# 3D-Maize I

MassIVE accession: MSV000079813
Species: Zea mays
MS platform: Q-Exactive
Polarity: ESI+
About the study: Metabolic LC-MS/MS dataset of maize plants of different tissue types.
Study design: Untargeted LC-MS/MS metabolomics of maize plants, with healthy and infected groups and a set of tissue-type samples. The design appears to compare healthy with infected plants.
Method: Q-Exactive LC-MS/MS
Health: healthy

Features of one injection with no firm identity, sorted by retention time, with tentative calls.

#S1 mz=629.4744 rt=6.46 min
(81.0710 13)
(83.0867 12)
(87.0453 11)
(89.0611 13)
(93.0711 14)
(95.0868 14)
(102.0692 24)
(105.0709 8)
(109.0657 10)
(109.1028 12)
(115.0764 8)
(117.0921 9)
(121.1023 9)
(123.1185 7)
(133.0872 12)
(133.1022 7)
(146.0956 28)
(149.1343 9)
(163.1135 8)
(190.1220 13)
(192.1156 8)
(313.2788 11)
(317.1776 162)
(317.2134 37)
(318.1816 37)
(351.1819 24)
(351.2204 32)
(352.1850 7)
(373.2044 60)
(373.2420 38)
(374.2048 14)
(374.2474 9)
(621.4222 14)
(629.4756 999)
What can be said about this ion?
Ion formula C37H66NaO6+; adduct and structure open. This scan alone may not settle the call.

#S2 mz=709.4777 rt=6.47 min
(81.0705 177) <C6H9+>
(83.0862 54) <C6H11+>
(85.1017 46) <C6H13+>
(93.0704 44) <C7H9+>
(95.0860 173) <C7H11+>
(109.1015 85) <C8H13+>
(123.1170 50) <C9H15+>
(134.9819 999) <CH5NaO4P+>
(453.2368 44)
(575.5033 173)
(576.5073 82)
(597.4850 718)
(598.4886 377)
(599.4986 174)
(709.4759 304) <C38H71NaO8P+ precursor>
What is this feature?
[M+Na]+ of C38H71O8P; a weak lead is CCCCCC=CCC=CCCCCCCCCCC(=O)OC(COC(=O)CCCCCCCCCCCCC)COP(=O)(O)OC or something close to it. Likely class: Glycerophospholipids.
Structure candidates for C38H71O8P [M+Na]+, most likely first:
- CCCCCC=CCC=CCCCCCCCC(=O)OC(COC(=O)CCCCCCCCCCCCCCC)COP(=O)(O)OC, p=0.21
- CCCC=CCC=CCCCCCCCC(=O)OC(COC(=O)CCCCCCCCCCCCCCCCC)COP(=O)(O)OC, p=0.04
- CCCCCC=CCC=CCCCCCCCCCC(=O)OC(COC(=O)CCCCCCCCCCCCC)COP(=O)(O)OC, p=0.03
- CCCCCCC=CCC=CCCCCCCCC(=O)OC(COC(=O)CCCCCCCCCCCCCC)COP(=O)(O)OC, p=0.03
- not listed, p=0.69

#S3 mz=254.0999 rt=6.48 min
(87.0446 579) <C4H7O2+ (loss of C6H10NNaO3)>
(101.0613 42)
(172.0968 999) <C8H14NO3+ (loss of C2H3NaO2)>
(173.1004 108)
(186.1125 71) <C9H16NO3+ (loss of CHNaO2)>
(194.0788 59) <C8H13NNaO3+ (loss of C2H4O2)>
(254.0995 145) <C10H17NNaO5+ precursor>
Identity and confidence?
[M+Na]+ of C10H17NO5; best candidate, uncertain: 2-[acetyl(2-acetyloxyethyl)amino]ethyl acetate, CC(=O)OCCN(CCOC(C)=O)C(C)=O.
Structure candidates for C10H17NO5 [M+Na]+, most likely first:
- 2-[acetyl(2-acetyloxyethyl)amino]ethyl acetate, CC(=O)OCCN(CCOC(C)=O)C(C)=O, p=0.65
- not listed, p=0.35

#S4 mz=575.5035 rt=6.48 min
(79.0550 169) <C6H7+>
(81.0705 893) <C6H9+>
(83.0870 302)
(85.1026 250)
(91.0556 89)
(93.0713 107)
(95.0861 999) <C7H11+>
(96.0904 45)
(97.1028 165)
(105.0714 46)
(107.0860 158) <C8H11+>
(109.1016 512) <C8H13+>
(119.0871 97)
(121.1030 99)
(123.1172 200) <C9H15+>
(133.1028 133)
(135.1186 125)
(137.1343 130)
(147.1175 72) <C11H15+>
(149.1339 43) <C11H17+>
(151.1499 50)
(161.1337 48) <C12H17+>
(163.1498 48)
(239.2408 130)
(263.2410 48)
(447.3530 49)
(495.4042 242)
(575.5044 968) <C37H67O4+ precursor>
Identity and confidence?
Ion formula probably C37H67O4+. The call may need more than this one scan.

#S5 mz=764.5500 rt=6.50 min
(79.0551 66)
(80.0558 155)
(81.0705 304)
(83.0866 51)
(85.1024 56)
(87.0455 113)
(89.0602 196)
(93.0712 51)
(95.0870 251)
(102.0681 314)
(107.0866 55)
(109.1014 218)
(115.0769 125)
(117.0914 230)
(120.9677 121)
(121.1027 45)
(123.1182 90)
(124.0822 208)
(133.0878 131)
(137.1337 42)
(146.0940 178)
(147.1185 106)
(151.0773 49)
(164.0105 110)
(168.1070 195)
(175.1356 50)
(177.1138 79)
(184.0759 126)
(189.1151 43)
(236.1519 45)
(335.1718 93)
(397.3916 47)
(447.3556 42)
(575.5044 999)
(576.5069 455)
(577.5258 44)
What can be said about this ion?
Low-mass fragments fit 117.0914 C6H13O2+, 109.1014 C8H13+, 107.0866 C8H11+, 89.0602 C4H9O2+, 81.0705 C6H9+, 79.0551 C6H7+. Commonly read as 89.0602 (polyethylene glycol unit), though other structures fit.

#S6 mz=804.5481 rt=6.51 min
(80.0557 70)
(81.0706 118) <C6H9+>
(86.0970 363) <C5H12N+>
(89.0611 72)
(95.0863 93) <C7H11+>
(102.0680 116)
(109.1024 48) <C8H13+>
(117.0912 129) <C6H13O2+>
(124.0808 111)
(133.0873 54)
(146.0953 73) <C8H13NNa+>
(146.9818 999) <C2H5NaO4P+>
(177.1144 51)
(184.0733 87)
(190.1221 65)
(599.5135 60)
(620.4758 42)
(621.4845 435)
(622.4888 186)
(623.5087 76)
(745.4762 212)
(746.4786 130) <C40H70NNaO8P+ (loss of C4H10)>
(747.5010 66)
(804.5509 209) <C44H80NNaO8P+ precursor>
Which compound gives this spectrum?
Ion formula probably C44H80NNaO8P+.

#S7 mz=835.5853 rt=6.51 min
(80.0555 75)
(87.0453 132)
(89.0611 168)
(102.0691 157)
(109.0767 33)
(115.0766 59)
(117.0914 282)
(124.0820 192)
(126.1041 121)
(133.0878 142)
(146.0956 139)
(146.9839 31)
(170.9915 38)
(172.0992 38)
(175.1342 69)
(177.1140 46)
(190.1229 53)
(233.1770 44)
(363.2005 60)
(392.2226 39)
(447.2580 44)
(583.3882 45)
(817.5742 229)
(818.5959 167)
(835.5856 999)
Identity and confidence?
Low-mass fragments fit 117.0914 C6H13O2+, 109.0767 C6H9N2+.

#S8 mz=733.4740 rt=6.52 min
(79.0548 45) <C6H7+>
(81.0705 188) <C6H9+>
(93.0704 59) <C7H9+>
(95.0860 165) <C7H11+>
(102.0678 63)
(107.0861 53) <C8H11+>
(109.1014 88) <C8H13+>
(117.0913 49) <C6H13O2+>
(121.1013 51) <C9H13+>
(123.1171 45) <C9H15+>
(124.0808 56)
(134.9818 999) <CH5NaO4P+>
(146.0941 42)
(184.0730 68)
(453.2377 53) <C22H39NaO6P+>
(599.5043 116)
(600.5058 54)
(621.4856 647)
(622.4889 319)
(623.4971 109)
(733.4738 251) <C40H71NaO8P+ precursor>
Best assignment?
[M+Na]+ of C40H71O8P; a weak lead is CCCCCC=CCC=CCCCCCCCC(=O)OCC(COP(=O)(O)OC)OC(=O)CCCCCCCC=CCC=CCCCCC or something close to it. This scan alone may not settle the call.
Structure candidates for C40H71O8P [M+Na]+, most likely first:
- CCCCCC=CCC=CCCCCCCCC(=O)OCC(COP(=O)(O)OC)OC(=O)CCCCCCCC=CCC=CCCCCC, p=0.50
- not listed, p=0.50

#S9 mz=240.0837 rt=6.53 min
(87.0446 663) <C4H7O2+ (loss of C5H8NNaO3)>
(158.0812 205) <C7H12NO3+ (loss of C2H3NaO2)>
(172.0968 999) <C8H14NO3+ (loss of CHNaO2)>
(173.1003 104)
Annotation?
Likely formula C9H15NO5 ([M+Na]+, ion C9H15NNaO5+). Another ion of the same compound would help confirm this.

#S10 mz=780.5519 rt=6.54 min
(86.0970 144) <C5H12N+>
(125.0000 53) <C2H6O4P+>
(146.9818 131)
(184.0733 999) <C5H15NO4P+>
(597.4849 52) <C32H70O7P+ (loss of C12H9NO)>
Which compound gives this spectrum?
Probably PC 36:5, C44H78NO8P, as [M+H]+.

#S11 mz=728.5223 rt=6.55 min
(79.0548 75) <C6H7+>
(81.0705 337) <C6H9+>
(83.0861 66) <C6H11+>
(91.0547 48) <C7H7+>
(93.0704 111) <C7H9+>
(95.0860 300) <C7H11+>
(97.1016 44) <C7H13+>
(107.0859 80) <C8H11+>
(109.1015 150) <C8H13+>
(119.0858 42) <C9H11+>
(121.1014 86) <C9H13+>
(123.1170 92) <C9H15+>
(133.1013 56) <C10H13+>
(135.1169 52) <C10H15+>
(137.1343 42)
(147.1167 43) <C11H15+>
(169.0284 108)
(262.2528 43) <C18H32N+>
(263.2410 68)
(337.2734 41) <C21H37O3+>
(599.5033 999) <C39H67O4+ (loss of CH8NO4P)>
(600.5068 519)
(601.5141 164)
Best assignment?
[M+NH4]+ of C40H71O8P; probably CCCCCC=CCC=CCCCCCCCC(=O)OCC(COP(=O)(O)OC)OC(=O)CCCCCCCC=CCC=CCCCCC or a near isomer.
Structure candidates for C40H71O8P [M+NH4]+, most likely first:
- CCCCCC=CCC=CCCCCCCCC(=O)OCC(COP(=O)(O)OC)OC(=O)CCCCCCCC=CCC=CCCCCC, p=0.72
- CCC=CCC=CCC=CCCCCCCCCCC(=O)OC(COC(=O)CCCCCCCC=CCCCCCC)COP(=O)(O)OC, p=0.03
- not listed, p=0.25

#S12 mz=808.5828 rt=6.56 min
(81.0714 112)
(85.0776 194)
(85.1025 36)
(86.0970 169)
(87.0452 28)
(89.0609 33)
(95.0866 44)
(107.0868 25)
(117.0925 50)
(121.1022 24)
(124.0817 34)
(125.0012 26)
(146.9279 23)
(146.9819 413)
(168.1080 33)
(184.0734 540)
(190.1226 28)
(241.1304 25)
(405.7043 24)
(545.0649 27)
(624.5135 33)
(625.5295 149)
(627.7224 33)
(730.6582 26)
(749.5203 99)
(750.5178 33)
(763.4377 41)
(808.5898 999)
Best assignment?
Probably PC 38:5, C46H82NO8P, as [M+H]+.

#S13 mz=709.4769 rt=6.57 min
(81.0705 137) <C6H9+>
(83.0860 53) <C6H11+>
(85.1017 42) <C6H13+>
(95.0860 132) <C7H11+>
(109.1015 71) <C8H13+>
(134.9818 999) <CH5NaO4P+>
(453.2380 50) <C22H39NaO6P+>
(575.5032 149)
(576.5059 83)
(597.4851 718)
(598.4885 356)
(599.4990 124)
(709.4753 289) <C38H71NaO8P+ precursor>
Which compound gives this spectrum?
[M+Na]+ of C38H71O8P; a weak lead is CCCCCC=CCC=CCCCCCCCCCC(=O)OC(COC(=O)CCCCCCCCCCCCC)COP(=O)(O)OC or something close to it.
Structure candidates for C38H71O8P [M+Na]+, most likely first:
- CCCCCC=CCC=CCCCCCCCC(=O)OC(COC(=O)CCCCCCCCCCCCCCC)COP(=O)(O)OC, p=0.21
- CCCC=CCC=CCCCCCCCC(=O)OC(COC(=O)CCCCCCCCCCCCCCCCC)COP(=O)(O)OC, p=0.04
- CCCCCC=CCC=CCCCCCCCCCC(=O)OC(COC(=O)CCCCCCCCCCCCC)COP(=O)(O)OC, p=0.03
- CCCCCCC=CCC=CCCCCCCCC(=O)OC(COC(=O)CCCCCCCCCCCCCC)COP(=O)(O)OC, p=0.03
- not listed, p=0.69

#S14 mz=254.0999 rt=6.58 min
(87.0446 584) <C4H7O2+ (loss of C6H10NNaO3)>
(101.0601 45) <C5H9O2+ (loss of C5H8NNaO3)>
(172.0968 999) <C8H14NO3+ (loss of C2H3NaO2)>
(173.1004 102)
(186.1125 67) <C9H16NO3+ (loss of CHNaO2)>
(194.0789 59) <C8H13NNaO3+ (loss of C2H4O2)>
(254.0996 142) <C10H17NNaO5+ precursor>
Which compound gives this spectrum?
[M+Na]+ of C10H17NO5; best candidate, uncertain: 2-[acetyl(2-acetyloxyethyl)amino]ethyl acetate, CC(=O)OCCN(CCOC(C)=O)C(C)=O. Likely class: Carboxylic acids and derivatives.
Structure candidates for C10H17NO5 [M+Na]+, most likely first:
- 2-[acetyl(2-acetyloxyethyl)amino]ethyl acetate, CC(=O)OCCN(CCOC(C)=O)C(C)=O, p=0.65
- not listed, p=0.35

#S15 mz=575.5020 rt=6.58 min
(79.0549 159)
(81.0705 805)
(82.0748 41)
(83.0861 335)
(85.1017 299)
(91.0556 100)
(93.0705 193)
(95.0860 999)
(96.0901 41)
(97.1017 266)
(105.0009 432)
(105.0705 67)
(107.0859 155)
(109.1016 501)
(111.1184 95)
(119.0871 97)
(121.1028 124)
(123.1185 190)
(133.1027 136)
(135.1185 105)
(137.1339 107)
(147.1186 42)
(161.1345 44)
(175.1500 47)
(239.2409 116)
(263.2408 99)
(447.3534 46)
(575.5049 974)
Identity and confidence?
Low-mass fragments fit 109.1016 C8H13+, 107.0859 C8H11+, 105.0705 C8H9+, 97.1017 C7H13+, 95.0860 C7H11+, 93.0705 C7H9+, 85.1017 C6H13+, 83.0861 C6H11+, 81.0705 C6H9+, 79.0549 C6H7+. Ranked ion formulas (unconfirmed): C37H67O4+ 0.41.

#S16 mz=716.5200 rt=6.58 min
(79.0555 60) <C6H7+>
(81.0705 368) <C6H9+>
(83.0869 101)
(85.1027 75)
(89.0611 70)
(91.0549 41) <C7H7+>
(93.0714 96)
(95.0861 430) <C7H11+>
(97.1026 65)
(102.0680 119)
(107.0871 86)
(109.1015 187) <C8H13+>
(117.0927 118)
(121.1028 67)
(123.1186 118)
(124.0824 111)
(133.0878 75)
(133.1029 93)
(146.0956 91)
(184.0755 79) <C12H10NO+>
(190.1225 66) <C12H16NO+>
(263.2391 41)
(306.2837 61)
(575.5027 999) <C37H67O4+ (loss of C2H8NO4P)>
(576.5072 472)
(577.5248 103)
(589.5169 186)
(600.5083 191)
(601.5119 126)
(619.4685 128)
What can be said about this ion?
Ion formula probably C39H75NO8P+. This scan alone may not settle the call.
